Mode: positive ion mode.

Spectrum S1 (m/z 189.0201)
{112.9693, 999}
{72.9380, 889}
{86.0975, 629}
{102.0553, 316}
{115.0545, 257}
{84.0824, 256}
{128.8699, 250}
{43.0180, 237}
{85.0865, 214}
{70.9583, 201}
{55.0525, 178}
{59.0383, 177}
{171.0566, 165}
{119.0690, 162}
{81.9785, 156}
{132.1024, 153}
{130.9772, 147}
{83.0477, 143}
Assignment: By mass alone: 43.0180 C2H3O+.

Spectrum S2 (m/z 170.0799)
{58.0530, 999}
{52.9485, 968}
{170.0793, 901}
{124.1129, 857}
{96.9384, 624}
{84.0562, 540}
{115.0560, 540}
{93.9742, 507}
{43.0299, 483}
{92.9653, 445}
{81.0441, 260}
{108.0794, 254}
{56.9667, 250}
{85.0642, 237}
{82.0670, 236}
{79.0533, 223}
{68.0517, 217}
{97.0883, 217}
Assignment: Not annotated.

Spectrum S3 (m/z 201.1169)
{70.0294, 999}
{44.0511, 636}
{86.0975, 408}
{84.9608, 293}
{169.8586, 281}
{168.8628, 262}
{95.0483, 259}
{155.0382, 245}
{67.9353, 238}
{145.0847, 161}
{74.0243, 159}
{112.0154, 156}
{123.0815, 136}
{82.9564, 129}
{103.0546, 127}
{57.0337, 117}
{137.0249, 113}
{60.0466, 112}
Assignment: Not annotated.

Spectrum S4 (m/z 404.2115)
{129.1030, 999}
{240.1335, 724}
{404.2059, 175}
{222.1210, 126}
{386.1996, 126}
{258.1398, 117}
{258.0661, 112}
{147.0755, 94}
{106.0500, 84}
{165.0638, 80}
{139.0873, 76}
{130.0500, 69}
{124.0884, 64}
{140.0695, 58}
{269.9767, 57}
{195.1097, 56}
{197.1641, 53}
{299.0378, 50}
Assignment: Neutral losses: H2O to 386.1996. By mass alone: 130.0500 C5H8NO3+, 106.0500 C3H8NO3+.

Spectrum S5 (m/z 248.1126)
{106.0653, 999} = C7H8N+
{84.0802, 357} = C5H10N+
{44.0488, 246} = C2H6N+
{70.0644, 217} = C4H8N+
{120.0798, 194} = C8H10N+
{89.0431, 168}
{70.0298, 152}
{93.0696, 144} = C7H9+
{157.0293, 143}
{60.0455, 131}
{84.0427, 128}
{79.0551, 121}
{152.9836, 114}
{88.0228, 113}
{135.0444, 111} = C8H7O2+
{161.0596, 104}
{143.0149, 103}
{58.9948, 98}
Assignment: Ion formula probably C10H18NO6+. Estimated probability 0.63.

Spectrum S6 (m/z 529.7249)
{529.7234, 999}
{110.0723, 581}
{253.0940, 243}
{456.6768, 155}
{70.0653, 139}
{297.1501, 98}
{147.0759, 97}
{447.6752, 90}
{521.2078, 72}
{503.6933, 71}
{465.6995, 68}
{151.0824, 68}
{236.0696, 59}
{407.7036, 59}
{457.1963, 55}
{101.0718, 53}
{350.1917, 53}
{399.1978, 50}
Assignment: By mass alone: 147.0759 C5H11N2O3+, 70.0653 C4H8N+. Possible markers: 70.0653 (proline immonium).

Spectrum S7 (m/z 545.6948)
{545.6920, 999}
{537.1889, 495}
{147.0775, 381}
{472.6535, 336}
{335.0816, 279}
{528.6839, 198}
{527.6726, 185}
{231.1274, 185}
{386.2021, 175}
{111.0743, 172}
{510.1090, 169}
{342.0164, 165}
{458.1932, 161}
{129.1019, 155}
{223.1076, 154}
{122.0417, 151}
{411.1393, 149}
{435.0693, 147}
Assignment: By mass alone: 129.1019 C6H13N2O+.

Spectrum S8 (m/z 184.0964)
{124.0756, 999} = C7H10NO+ (loss of C2H4O2)
{95.0494, 448} = C6H7O+ (loss of C3H7NO2)
{170.0777, 417}
{67.0543, 328} = C5H7+
{68.0504, 299}
{184.0938, 297}
{96.0798, 249} = C6H10N+ (loss of C3H4O3)
{70.9583, 163}
{99.0806, 162} = C6H11O+ (loss of C3H3NO2)
{43.0198, 157}
{155.0778, 154}
{110.0738, 142}
{79.0551, 137}
{96.9378, 125}
{124.9553, 122}
{81.0345, 109}
{111.0771, 109}
{140.1058, 104} = C8H14NO+ (loss of CO2)
Assignment: Ion formula probably C9H14NO3+. Estimated probability 0.84.

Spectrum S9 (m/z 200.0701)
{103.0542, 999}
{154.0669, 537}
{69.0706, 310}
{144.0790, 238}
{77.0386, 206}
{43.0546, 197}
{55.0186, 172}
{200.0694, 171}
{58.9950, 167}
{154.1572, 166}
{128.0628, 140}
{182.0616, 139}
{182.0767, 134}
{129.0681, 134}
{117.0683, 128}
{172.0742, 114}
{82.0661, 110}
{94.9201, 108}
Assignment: Ion formula probably C12H10NO2+.

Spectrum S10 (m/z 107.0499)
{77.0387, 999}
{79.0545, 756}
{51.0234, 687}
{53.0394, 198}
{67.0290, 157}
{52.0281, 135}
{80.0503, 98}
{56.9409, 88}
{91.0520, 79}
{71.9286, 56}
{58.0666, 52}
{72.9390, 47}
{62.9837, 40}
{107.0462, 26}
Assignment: Neutral losses: CO to 79.0545, CH2O to 77.0387. By mass alone: 79.0545 C6H7+, 77.0387 C6H5+.

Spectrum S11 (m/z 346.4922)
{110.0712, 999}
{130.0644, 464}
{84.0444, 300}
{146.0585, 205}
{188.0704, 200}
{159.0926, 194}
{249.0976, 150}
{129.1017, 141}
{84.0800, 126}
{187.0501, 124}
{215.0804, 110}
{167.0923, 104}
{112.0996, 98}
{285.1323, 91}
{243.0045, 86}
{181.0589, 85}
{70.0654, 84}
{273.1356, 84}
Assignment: By mass alone: 129.1017 C6H13N2O+, 110.0712 C5H8N3+, 84.0444 C4H6NO+, 70.0654 C4H8N+. Possible markers: 110.0712 (histidine immonium), 84.0444 (glutamate or glutamine fragment).

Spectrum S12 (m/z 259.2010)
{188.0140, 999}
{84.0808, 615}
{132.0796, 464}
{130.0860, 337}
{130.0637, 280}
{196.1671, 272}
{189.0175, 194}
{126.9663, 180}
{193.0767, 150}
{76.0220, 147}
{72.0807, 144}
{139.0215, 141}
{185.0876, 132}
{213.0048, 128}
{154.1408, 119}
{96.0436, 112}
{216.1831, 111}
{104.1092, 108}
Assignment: By mass alone: 130.0860 C6H12NO2+, 84.0808 C5H10N+, 72.0807 C4H10N+. Possible markers: 84.0808 (lysine or pipecolate immonium).

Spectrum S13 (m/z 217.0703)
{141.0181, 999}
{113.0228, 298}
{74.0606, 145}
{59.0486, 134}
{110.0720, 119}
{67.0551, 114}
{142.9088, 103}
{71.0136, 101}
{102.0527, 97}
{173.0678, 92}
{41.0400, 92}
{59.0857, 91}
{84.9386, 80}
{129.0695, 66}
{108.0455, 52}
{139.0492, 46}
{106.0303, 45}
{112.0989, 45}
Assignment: By mass alone: 141.0181 C6H5O4+, 113.0228 C5H5O3+, 59.0857 C4H11+, 59.0486 C3H7O+.

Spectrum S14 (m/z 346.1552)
{130.0642, 999} = C9H8N+
{215.0790, 484}
{110.0710, 402} = C5H8N3+
{285.1342, 309}
{188.0717, 303}
{84.0805, 269} = C5H10N+
{346.1511, 237} = precursor
{144.0768, 223} = C5H10N3O2+
{159.0875, 210}
{158.0833, 188} = C10H10N2+•
{259.1211, 179}
{97.0755, 176} = C5H9N2+
{129.1016, 172}
{84.0428, 165}
{187.0490, 154} = C10H7N2O2+
{142.0656, 149} = C10H8N+
{217.0989, 138}
{101.0696, 132}
Assignment: Ion formula probably C21H20N3O2+. Estimated probability 0.60.
Candidates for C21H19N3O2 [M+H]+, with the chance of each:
- O=C(O)C1Cc2c([nH]c3ccccc23)C(Cc2c[nH]c3ccccc23)N1, p=0.24
- none of these, p=0.76

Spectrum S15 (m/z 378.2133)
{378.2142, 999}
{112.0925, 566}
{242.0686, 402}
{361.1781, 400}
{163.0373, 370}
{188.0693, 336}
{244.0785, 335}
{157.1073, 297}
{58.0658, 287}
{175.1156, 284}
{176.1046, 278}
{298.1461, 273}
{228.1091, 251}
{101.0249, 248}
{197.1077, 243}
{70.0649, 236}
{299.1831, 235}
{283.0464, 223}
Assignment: By mass alone: 70.0649 C4H8N+. Possible markers: 70.0649 (proline immonium).

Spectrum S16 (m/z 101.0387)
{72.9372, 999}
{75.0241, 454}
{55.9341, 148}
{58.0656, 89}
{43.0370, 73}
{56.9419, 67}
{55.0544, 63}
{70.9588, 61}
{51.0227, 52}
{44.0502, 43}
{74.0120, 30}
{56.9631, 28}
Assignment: No confident match or formula.

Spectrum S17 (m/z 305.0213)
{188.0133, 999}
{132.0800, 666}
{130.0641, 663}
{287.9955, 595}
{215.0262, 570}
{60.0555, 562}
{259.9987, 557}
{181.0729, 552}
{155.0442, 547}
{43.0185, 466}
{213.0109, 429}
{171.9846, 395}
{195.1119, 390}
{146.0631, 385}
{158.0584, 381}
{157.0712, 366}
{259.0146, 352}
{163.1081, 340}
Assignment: Neutral losses: NH3 to 287.9955, CH3NO to 259.9987, CH2O2 to 259.0146.

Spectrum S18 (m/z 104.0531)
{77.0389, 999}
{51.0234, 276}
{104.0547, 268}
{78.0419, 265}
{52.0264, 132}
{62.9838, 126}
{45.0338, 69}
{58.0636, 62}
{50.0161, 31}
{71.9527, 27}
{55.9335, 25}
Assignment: Unknown.

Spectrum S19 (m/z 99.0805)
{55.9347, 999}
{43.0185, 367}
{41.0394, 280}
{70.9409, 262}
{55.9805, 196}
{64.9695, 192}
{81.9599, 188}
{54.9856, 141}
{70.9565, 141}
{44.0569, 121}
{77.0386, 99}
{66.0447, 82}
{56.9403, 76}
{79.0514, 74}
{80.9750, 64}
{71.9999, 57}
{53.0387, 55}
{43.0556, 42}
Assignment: Likely formula C6H10O ([M+H]+, ion C6H11O+). Some main peaks are unassigned, so the spectrum may be mixed.

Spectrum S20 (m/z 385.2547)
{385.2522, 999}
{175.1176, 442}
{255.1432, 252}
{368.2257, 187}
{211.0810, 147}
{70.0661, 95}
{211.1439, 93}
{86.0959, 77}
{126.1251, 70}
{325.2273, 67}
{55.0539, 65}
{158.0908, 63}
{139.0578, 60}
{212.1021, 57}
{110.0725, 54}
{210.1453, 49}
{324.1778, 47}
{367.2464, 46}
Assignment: By mass alone: 86.0959 C5H12N+, 55.0539 C4H7+. Possible markers: 86.0959 (leucine or isoleucine immonium).

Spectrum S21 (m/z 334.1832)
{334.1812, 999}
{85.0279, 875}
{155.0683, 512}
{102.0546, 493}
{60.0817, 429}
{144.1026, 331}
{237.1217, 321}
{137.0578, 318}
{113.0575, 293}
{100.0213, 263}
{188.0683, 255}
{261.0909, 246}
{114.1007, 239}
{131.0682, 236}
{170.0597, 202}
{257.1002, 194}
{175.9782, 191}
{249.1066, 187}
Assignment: By mass alone: 102.0546 C4H8NO2+, 85.0279 C4H5O2+. Possible markers: 85.0279 (the acylcarnitine marker).

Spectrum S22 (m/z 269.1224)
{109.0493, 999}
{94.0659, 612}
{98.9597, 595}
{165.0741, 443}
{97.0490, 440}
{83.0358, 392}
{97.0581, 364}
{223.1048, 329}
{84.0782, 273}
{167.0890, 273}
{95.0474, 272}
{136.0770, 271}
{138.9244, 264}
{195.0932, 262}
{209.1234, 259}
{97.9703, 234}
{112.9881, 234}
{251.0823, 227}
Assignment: By mass alone: 109.0493 C3H9O4+.

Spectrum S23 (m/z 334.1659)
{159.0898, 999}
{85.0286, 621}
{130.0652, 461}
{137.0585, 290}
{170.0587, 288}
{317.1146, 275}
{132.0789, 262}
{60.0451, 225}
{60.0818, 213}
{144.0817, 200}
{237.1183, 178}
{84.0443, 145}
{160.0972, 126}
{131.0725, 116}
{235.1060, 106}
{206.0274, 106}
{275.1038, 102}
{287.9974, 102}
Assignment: By mass alone: 130.0652 C9H8N+, 85.0286 C4H5O2+, 84.0443 C4H6NO+. Possible markers: 130.0652 (indole methylene), 85.0286 (the acylcarnitine marker).

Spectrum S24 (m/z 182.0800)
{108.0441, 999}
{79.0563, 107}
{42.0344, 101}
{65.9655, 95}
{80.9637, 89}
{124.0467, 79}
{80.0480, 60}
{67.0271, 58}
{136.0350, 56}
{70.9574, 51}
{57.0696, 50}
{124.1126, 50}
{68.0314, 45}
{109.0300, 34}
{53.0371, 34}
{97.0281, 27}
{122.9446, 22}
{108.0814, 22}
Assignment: By mass alone: 108.0441 C6H6NO+, 57.0696 C4H9+.

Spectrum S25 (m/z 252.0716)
{162.0768, 999} = C6H12NO4+ (loss of C2H2O4)
{188.0556, 883} = C7H10NO5+ (loss of CH2O2 + H2O)
{192.0500, 526} = C6H10NO6+ (loss of C2H4O2)
{136.0605, 495} = C4H10NO4+
{252.0698, 425} = precursor
{104.1054, 181}
{206.0668, 179}
{216.0961, 164}
{135.0651, 157} = C5H11O4+
{86.0952, 156}
{119.0858, 134}
{125.9904, 125}
{205.0056, 123}
{234.0592, 118}
{192.0128, 117} = C5H6NO7+ (loss of C3H8O)
{120.9746, 107}
{146.0458, 103}
{157.0939, 95}
Assignment: Ion formula probably C8H14NO8+. A better scan would help confirm this. Estimated probability 0.77.

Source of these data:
Source: Homo sapiens
Mass spectrometer: 6545 Q-TOF LC/MS
Study: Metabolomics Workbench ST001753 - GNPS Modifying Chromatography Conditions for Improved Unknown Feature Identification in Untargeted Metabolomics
Keywords: GNPS
